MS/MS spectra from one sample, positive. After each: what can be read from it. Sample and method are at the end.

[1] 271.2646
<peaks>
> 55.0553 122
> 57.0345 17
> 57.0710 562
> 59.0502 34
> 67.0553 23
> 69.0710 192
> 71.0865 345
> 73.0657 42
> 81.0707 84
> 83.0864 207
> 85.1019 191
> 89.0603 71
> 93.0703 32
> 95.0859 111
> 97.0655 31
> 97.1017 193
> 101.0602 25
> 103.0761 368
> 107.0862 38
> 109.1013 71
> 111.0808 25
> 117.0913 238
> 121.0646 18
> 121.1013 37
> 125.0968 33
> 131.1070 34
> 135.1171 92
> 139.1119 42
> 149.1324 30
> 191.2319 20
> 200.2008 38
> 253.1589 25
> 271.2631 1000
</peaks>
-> By mass alone: 103.0761 C5H11O2+, 97.1017 C7H13+, 89.0603 C4H9O2+, 85.1019 C6H13+, 83.0864 C6H11+, 73.0657 C4H9O+, 71.0865 C5H11+. Formula: undetermined. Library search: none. It comes off at 44.1 min.

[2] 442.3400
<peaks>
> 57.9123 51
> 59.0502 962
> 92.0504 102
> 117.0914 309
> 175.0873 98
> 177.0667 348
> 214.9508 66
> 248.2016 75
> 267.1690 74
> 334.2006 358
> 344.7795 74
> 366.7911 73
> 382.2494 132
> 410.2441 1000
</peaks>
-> Ion formula probably C21H48NO8+. It comes off at 44.2 min.

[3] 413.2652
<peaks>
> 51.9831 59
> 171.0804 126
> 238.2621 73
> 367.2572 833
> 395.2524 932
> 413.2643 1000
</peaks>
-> Formula: undetermined. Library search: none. It comes off at 44.1 min.

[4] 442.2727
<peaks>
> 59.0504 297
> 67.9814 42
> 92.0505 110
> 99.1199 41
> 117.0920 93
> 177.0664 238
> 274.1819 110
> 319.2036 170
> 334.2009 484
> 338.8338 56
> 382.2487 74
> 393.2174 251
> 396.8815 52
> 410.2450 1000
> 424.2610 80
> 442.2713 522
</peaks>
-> By mass alone: 117.0920 C6H13O2+, 92.0505 C6H6N+. Formula: undetermined. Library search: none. It comes off at 44.0 min.

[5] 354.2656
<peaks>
> 104.0716 136 C4H10NO2+
> 122.0815 1000 C4H12NO3+
> 181.8940 32
> 233.1902 202
> 336.8365 31
</peaks>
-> C20H36NO4+; most likely C20H35NO4 as [M+H]+. No structure assigned. (p = 0.85). It comes off at 44.1 min.
Ranked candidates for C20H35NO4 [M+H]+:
- CCCCCCCCCc1ccc(O)c(CNC(CO)(CO)CO)c1 (in silico), p=0.12
- not listed, p=0.88

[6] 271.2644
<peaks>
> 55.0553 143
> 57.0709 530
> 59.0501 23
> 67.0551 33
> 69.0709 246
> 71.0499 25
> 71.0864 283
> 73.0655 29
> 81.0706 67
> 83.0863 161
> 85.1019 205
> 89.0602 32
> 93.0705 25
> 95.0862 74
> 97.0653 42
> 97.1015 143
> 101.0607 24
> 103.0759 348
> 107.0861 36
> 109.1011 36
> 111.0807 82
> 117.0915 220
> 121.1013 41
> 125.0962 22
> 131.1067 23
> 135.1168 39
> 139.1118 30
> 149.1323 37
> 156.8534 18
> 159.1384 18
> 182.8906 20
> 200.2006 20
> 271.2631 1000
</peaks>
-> By mass alone: 117.0915 C6H13O2+, 103.0759 C5H11O2+, 97.1015 C7H13+, 89.0602 C4H9O2+, 85.1019 C6H13+, 83.0863 C6H11+, 73.0655 C4H9O+, 71.0864 C5H11+, 69.0709 C5H9+, 67.0551 C5H7+. Formula: undetermined. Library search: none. It comes off at 44.1 min.

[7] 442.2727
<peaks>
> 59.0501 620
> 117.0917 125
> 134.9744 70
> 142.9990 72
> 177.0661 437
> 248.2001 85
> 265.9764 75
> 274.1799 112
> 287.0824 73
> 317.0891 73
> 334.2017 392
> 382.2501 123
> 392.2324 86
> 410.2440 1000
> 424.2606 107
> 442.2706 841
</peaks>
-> Ion formula probably C25H36N3O4+. It comes off at 44.1 min.

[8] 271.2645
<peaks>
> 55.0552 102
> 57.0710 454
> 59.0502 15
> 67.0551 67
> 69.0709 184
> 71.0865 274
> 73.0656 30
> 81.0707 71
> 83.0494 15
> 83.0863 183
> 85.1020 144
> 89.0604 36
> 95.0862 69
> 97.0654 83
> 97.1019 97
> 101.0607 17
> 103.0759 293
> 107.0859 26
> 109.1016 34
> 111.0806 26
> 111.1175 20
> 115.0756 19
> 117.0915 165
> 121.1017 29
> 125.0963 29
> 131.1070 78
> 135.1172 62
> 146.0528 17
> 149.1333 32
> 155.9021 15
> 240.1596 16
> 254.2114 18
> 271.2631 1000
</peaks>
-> By mass alone: 117.0915 C6H13O2+, 103.0759 C5H11O2+, 97.1019 C7H13+, 89.0604 C4H9O2+, 85.1020 C6H13+, 83.0863 C6H11+, 73.0656 C4H9O+, 71.0865 C5H11+, 69.0709 C5H9+, 67.0551 C5H7+. Formula: undetermined. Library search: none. It comes off at 44.0 min.

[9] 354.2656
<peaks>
> 104.0715 143 C4H10NO2+
> 122.0815 1000 C4H12NO3+
> 233.1915 131 C16H25O+ (loss of C4H11NO3)
</peaks>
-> C20H36NO4+; most likely C20H35NO4 as [M+H]+. No structure assigned. (p = 0.85). It comes off at 44.1 min.
Ranked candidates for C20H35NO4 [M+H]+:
- CCCCCCCCCc1ccc(O)c(CNC(CO)(CO)CO)c1 (in silico), p=0.12
- not listed, p=0.88

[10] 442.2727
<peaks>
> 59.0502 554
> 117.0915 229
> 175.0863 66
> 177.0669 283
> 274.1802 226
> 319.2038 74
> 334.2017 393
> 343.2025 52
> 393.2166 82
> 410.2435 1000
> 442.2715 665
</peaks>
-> Ion formula probably C25H36N3O4+. It comes off at 44.1 min.

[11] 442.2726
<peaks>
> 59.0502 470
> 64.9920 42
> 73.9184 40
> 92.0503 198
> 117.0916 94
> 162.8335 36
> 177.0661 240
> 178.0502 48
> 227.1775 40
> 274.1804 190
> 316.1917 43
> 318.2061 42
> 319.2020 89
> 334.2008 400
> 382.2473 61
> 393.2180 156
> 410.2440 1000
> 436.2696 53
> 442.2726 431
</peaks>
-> By mass alone: 117.0916 C6H13O2+, 92.0503 C6H6N+. Formula: undetermined. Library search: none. It comes off at 44.1 min.

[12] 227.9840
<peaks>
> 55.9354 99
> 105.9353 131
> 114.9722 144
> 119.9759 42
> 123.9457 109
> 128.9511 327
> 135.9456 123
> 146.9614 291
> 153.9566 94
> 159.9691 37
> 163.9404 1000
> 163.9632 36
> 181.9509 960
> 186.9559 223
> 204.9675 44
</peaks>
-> Likely inorganic or metal-containing ion. (p = 0.80). It comes off at 44.1 min.

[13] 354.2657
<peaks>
> 104.0712 112 C4H10NO2+
> 122.0816 1000 C4H12NO3+
> 163.1117 34
> 233.1898 123
</peaks>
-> C20H36NO4+; most likely C20H35NO4 as [M+H]+. No structure assigned. (p = 0.85). It comes off at 44.0 min.
Ranked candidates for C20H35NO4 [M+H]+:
- CCCCCCCCCc1ccc(O)c(CNC(CO)(CO)CO)c1 (in silico), p=0.12
- not listed, p=0.88

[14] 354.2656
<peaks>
> 104.0711 107 C4H10NO2+
> 122.0815 1000 C4H12NO3+
> 233.1904 117
> 336.8490 33
</peaks>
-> C20H36NO4+; most likely C20H35NO4 as [M+H]+. No structure assigned. (p = 0.85). It comes off at 44.1 min.
Ranked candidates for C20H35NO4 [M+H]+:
- CCCCCCCCCc1ccc(O)c(CNC(CO)(CO)CO)c1 (in silico), p=0.12
- not listed, p=0.88

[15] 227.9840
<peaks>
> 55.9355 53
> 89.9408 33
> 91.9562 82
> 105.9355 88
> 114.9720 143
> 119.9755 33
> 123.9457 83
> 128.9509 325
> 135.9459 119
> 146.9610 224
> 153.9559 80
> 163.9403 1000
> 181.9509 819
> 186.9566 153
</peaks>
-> Likely inorganic or metal-containing ion. (p = 0.80). It comes off at 44.1 min.

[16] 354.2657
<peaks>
> 104.0713 114 C4H10NO2+
> 122.0814 1000 C4H12NO3+
> 233.1909 124 C16H25O+ (loss of C4H11NO3)
</peaks>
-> C20H36NO4+; most likely C20H35NO4 as [M+H]+. No structure assigned. (p = 0.85). It comes off at 44.1 min.
Ranked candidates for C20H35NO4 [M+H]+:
- CCCCCCCCCc1ccc(O)c(CNC(CO)(CO)CO)c1 (in silico), p=0.12
- not listed, p=0.88

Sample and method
Sample origin: Streptomyces coelicolor
Instrument: Diones UltiMate 3000
Preparation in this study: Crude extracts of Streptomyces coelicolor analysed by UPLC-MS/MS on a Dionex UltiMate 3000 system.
Study: Streptomyces data August 2019
Keywords: Streptomyces
Repository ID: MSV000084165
